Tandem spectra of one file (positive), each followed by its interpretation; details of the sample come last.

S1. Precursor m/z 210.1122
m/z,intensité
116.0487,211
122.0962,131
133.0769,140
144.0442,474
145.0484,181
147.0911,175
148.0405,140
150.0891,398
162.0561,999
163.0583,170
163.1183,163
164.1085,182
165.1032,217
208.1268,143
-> The ion is C11H16NO3+. Retention time: 2.2 min.

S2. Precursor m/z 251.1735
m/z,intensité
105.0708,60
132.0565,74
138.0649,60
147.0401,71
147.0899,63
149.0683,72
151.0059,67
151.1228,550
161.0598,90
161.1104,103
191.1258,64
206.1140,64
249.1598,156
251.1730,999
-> Low-mass fragments fit 151.1228 C9H15N2+. Retention time: 2.0 min.

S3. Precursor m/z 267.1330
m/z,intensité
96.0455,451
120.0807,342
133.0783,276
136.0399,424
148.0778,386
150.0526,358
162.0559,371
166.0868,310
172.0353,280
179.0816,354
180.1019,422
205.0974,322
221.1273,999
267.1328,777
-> Likely formula C13H18N2O4 ([M+H]+, ion C13H19N2O4+). Retention time: 1.9 min.

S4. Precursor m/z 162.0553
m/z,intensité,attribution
89.0413,169,
101.0087,119,
106.0635,157,
107.0498,205,C7H7O+ (loss of C2HNO)
116.0492,999,C8H6N+ (loss of CH2O2)
117.0553,249,
119.0180,178,
130.0667,127,
134.0592,425,C8H8NO+ (loss of CO)
143.0688,104,
144.0442,794,C9H6NO+ (loss of H2O)
144.0770,187,
145.0511,234,C9H7NO+•
162.0546,418,C9H8NO2+ precursor
-> Likely formula C9H7NO2 ([M+H]+, ion C9H8NO2+). A better scan would help confirm this. Retention time: 1.9 min.

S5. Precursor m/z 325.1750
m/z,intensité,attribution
101.0607,27,
107.0605,95,C6H7N2+
108.0459,44,
146.0606,26,
147.0898,29,
162.0542,35,
189.1020,194,C11H13N2O+
190.1017,35,
207.1121,999,C11H15N2O2+
208.1147,109,
209.1151,27,
225.1229,133,C11H17N2O3+
323.1640,33,
325.1740,678,C16H25N2O5+ precursor
-> Ion formula probably C16H25N2O5+. A better scan would help confirm this. Retention time: 1.8 min.

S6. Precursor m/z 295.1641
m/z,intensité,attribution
101.0604,58,C5H9O2+
108.0451,52,C6H6NO+
121.0733,42,
133.0764,301,C8H9N2+
136.0757,58,C8H10NO+
147.0944,44,
149.1037,44,
177.1013,152,C10H13N2O+
195.1122,918,C10H15N2O2+
196.1171,128,
222.0965,39,
251.1366,38,
264.0137,50,
295.1641,999,C15H23N2O4+ precursor
-> Ion formula probably C15H23N2O4+. Retention time: 1.9 min.

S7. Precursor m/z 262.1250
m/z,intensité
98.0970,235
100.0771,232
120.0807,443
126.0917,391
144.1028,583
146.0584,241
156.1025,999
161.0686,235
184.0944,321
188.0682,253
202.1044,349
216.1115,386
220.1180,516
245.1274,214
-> Mass differences fit C2H4O2 to 202.1044. Low-mass fragments fit 126.0917 C7H12NO+, 120.0807 C8H10N+, 98.0970 C6H12N+. Often a marker: 120.0807 (phenylalanine immonium); isomers are possible. Retention time: 1.5 min.

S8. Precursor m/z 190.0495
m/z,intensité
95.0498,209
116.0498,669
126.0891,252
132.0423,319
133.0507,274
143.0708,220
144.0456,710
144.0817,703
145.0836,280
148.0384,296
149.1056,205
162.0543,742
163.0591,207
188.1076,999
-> Likely formula C10H7NO3 ([M+H]+, ion C10H8NO3+). Much of the strong signal is not assigned to this ion. Retention time: 1.8 min.

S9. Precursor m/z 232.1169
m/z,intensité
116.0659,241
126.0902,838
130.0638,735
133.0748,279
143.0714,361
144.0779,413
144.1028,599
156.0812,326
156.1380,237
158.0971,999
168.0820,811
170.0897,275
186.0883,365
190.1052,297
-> Low-mass fragments fit 158.0971 C11H12N+, 156.0812 C11H10N+. Retention time: 2.1 min.

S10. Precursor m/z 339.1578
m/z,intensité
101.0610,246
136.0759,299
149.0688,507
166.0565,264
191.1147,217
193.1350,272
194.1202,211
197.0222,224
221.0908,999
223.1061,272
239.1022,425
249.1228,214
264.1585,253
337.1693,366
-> Low-mass fragments fit 136.0759 C8H10NO+. Often a marker: 136.0759 (tyrosine immonium); isomers are possible. Candidate ion formulas, none certain: C13H27N2O6S+, score 0.11. Retention time: 1.4 min.

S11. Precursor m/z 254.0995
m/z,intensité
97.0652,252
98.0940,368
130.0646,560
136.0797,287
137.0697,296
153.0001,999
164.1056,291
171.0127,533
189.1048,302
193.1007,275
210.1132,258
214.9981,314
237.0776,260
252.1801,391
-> Low-mass fragments fit 130.0646 C9H8N+, 97.0652 C6H9O+. Often a marker: 130.0646 (indole methylene); isomers are possible. Retention time: 2.0 min.

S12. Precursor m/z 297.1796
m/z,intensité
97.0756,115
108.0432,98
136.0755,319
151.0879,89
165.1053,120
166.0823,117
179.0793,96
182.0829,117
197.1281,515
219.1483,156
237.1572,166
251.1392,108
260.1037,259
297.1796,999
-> Ion formula probably C15H25N2O4+. Retention time: 1.4 min.

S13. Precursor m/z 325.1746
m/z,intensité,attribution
101.0592,64,C5H9O2+
107.0609,84,C6H7N2+
110.0592,58,C6H8NO+
110.0749,39,
125.0711,38,
144.0800,38,
148.0739,38,
189.1004,184,
190.1055,38,
207.1120,999,C11H15N2O2+
208.1149,113,
210.1133,92,C11H16NO3+
225.1234,110,C11H17N2O3+
325.1740,417,C16H25N2O5+ precursor
-> Ion formula probably C16H25N2O5+. Retention time: 1.6 min.

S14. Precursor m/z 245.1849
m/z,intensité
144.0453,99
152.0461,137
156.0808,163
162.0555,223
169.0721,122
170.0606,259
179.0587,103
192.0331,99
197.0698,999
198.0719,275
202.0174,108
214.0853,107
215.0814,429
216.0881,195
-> Unassigned. Retention time: 1.8 min.

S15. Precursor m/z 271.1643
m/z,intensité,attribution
94.0657,32,C6H8N+
100.0746,54,C5H10NO+
101.0623,40,
108.0817,54,C7H10N+
126.0910,75,C7H12NO+
136.0748,215,C8H10NO+
138.0926,48,
144.1012,98,C7H14NO2+
148.0748,31,C9H10NO+
152.0712,63,C8H10NO2+
154.0844,153,
171.1120,119,C8H15N2O2+
186.0916,49,C12H12NO+ (loss of CH11NO3)
271.1640,999,C13H23N2O4+ precursor
-> Ion formula probably C13H23N2O4+. Retention time: 1.7 min.

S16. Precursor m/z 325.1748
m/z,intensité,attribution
101.0592,80,C5H9O2+
107.0605,70,C6H7N2+
108.0452,29,
147.0929,25,
161.1082,44,
162.0529,27,
163.0850,43,
189.1014,195,C11H13N2O+
207.1122,999,C11H15N2O2+
208.1149,120,
225.1213,75,
264.0180,24,
323.1590,41,
325.1745,872,C16H25N2O5+ precursor
-> Ion formula probably C16H25N2O5+. A better scan would help confirm this. Retention time: 1.8 min.

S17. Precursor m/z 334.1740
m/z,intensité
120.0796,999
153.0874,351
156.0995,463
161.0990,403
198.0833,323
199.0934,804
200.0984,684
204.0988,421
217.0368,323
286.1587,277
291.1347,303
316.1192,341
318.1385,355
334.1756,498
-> Ion formula probably C17H24N3O4+. The call may need more than this one scan. Retention time: 2.1 min.

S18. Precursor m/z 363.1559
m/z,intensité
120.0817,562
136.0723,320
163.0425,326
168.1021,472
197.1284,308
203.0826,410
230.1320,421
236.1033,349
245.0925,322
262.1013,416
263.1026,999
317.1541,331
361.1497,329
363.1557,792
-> No annotation. Retention time: 2.2 min.

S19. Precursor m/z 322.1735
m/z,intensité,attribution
101.0604,37,
107.0607,46,C6H7N2+
108.0456,24,
134.0593,22,
137.0674,22,
161.1069,218,C10H13N2+
179.1176,40,
189.1014,181,C11H13N2O+
207.1121,999,C11H15N2O2+
208.1132,26,
225.1226,81,C11H17N2O3+ (loss of C5H7NO)
304.1632,108,
305.1593,31,
320.1196,22,
-> Ion formula probably C16H24N3O4+. A better scan would help confirm this. Retention time: 1.9 min.

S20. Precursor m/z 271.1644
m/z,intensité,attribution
94.0657,76,C6H8N+
98.0972,48,C6H12N+
101.0601,49,C5H9O2+
108.0813,40,C7H10N+
126.0931,42,
136.0755,215,C8H10NO+
144.1025,36,C7H14NO2+
152.0695,74,C8H10NO2+
154.0849,152,
171.1132,65,C8H15N2O2+
172.1142,30,
200.0027,29,
253.1501,72,
271.1636,999,C13H23N2O4+ precursor
-> Ion formula probably C13H23N2O4+. Retention time: 1.7 min.

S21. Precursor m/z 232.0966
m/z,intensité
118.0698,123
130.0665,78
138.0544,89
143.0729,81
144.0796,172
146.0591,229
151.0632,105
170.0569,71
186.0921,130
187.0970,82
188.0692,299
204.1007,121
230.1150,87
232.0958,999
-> Ion formula probably C13H14NO3+. Retention time: 1.5 min.

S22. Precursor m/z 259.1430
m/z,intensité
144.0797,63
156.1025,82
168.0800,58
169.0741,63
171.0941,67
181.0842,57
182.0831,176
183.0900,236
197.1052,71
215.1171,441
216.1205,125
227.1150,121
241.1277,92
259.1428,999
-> Likely formula C15H18N2O2 ([M+H]+, ion C15H19N2O2+). Retention time: 1.6 min.

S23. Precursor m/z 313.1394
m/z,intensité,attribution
135.0520,319,
154.0861,241,C8H12NO2+
162.0902,534,C10H12NO+
180.1034,361,
190.0831,324,
192.1000,366,
196.0981,252,
208.0962,999,C11H14NO3+
218.0819,413,C12H12NO3+ (loss of C2H9NO3)
232.0967,312,C13H14NO3+ (loss of CH7NO3)
236.0884,362,
250.1082,267,C13H16NO4+ (loss of CH5NO2)
260.0909,700,C14H14NO4+ (loss of 2 H2O + NH3)
278.0990,410,
-> Ion formula probably C14H21N2O6+. A better scan would help confirm this. Retention time: 1.6 min.

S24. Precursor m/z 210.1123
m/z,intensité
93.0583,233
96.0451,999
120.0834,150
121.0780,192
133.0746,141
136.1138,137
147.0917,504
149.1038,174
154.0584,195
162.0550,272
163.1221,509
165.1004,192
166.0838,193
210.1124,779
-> Likely formula C11H15NO3 ([M+H]+, ion C11H16NO3+). Retention time: 1.6 min.

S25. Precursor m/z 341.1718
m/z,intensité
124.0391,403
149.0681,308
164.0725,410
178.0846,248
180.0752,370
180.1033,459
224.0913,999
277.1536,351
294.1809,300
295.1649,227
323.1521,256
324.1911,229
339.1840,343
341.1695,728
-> No annotation. Retention time: 2.1 min.

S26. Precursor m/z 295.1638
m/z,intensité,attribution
120.0815,78,C8H10N+
133.0756,184,C8H9N2+
147.0882,71,
160.0759,70,C10H10NO+
163.0397,74,C9H7O3+
167.0799,82,
174.0223,97,
177.1011,140,C10H13N2O+
178.0927,79,
179.0760,71,
195.1122,671,C10H15N2O2+
196.1140,98,
226.0455,102,
295.1635,999,C15H23N2O4+ precursor
-> Ion formula probably C15H23N2O4+. Retention time: 1.8 min.

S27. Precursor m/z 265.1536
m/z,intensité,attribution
96.0434,76,C5H6NO+
103.0537,253,C8H7+
107.0844,70,C8H11+
120.0813,999,C8H10N+
121.0888,182,C8H11N+•
148.0778,98,
166.1223,65,C10H16NO+ (loss of C4H5NO2)
180.1005,213,
204.0609,68,
205.0961,78,C11H13N2O2+ (loss of C3H8O)
221.1274,209,C12H17N2O2+ (loss of C2H4O)
245.0880,63,
245.1278,76,
265.1554,80,C14H21N2O3+ precursor
-> Likely formula C14H20N2O3 ([M+H]+, ion C14H21N2O3+). Retention time: 1.7 min.

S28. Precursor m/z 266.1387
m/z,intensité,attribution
103.0552,149,
109.0748,92,
120.0811,999,C8H10N+
121.0824,175,
144.0802,82,C10H10N+
145.0732,82,
148.0758,397,C9H10NO+
149.1075,106,
164.0675,94,
180.1013,958,C10H14NO2+ (loss of C4H6O2)
220.1328,118,C13H18NO2+ (loss of CH2O2)
221.1269,84,
264.1566,152,
266.1361,278,C14H20NO4+ precursor
-> Ion formula probably C14H20NO4+. Retention time: 1.5 min.

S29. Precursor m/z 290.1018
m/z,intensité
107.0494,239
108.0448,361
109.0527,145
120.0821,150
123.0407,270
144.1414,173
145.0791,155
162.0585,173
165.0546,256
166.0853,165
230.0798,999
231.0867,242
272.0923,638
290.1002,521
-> Ion formula probably C15H16NO5+. Retention time: 1.8 min.

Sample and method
Sample origin: Homo sapiens
MS platform: maXis
Study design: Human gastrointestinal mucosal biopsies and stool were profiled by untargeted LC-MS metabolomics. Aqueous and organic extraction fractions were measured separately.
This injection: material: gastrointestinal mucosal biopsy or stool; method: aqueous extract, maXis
Project: Human dataset
